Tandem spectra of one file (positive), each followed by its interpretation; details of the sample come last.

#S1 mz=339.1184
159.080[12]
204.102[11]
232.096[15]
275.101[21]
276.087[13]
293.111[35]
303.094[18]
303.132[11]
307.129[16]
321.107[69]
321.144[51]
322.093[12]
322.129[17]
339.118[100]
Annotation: Ion formula C15H19N2O7+; adduct and structure open. A better scan would help confirm this. Elutes at 2.3 min.

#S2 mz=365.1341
157.101[5] "C12H13+"
287.101[5] "C12H17NO7+•"
301.116[9] "C13H19NO7+•"
303.134[6] "C16H19N2O4+ (CH2O3 lost)"
305.111[8]
319.128[12]
329.109[11]
330.098[5] "C17H16NO6+ (H2O + NH3 lost)"
333.108[8] "C16H17N2O6+ (CH4O lost)"
347.083[8]
347.124[36] "C17H19N2O6+ (H2O lost)"
347.160[10]
348.107[10]
365.134[100] "precursor"
Annotation: Best ion formula, uncertain: C17H21N2O7+. Confidence 0.65. Elutes at 2.3 min.

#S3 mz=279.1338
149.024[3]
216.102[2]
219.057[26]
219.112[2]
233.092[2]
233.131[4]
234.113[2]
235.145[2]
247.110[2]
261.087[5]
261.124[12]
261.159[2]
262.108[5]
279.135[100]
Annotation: Ion formula C14H19N2O4+; adduct and structure open. A better scan would help confirm this. Elutes at 2.2 min.

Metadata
Source given for the study: environmental samples
Instrument: Q Exactive
Extract: solid phase extraction (PPL), methanol
Method: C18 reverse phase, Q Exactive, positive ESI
Setting: Station M
Material: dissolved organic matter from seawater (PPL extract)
Project: Lab ETNP 2017 and 2018
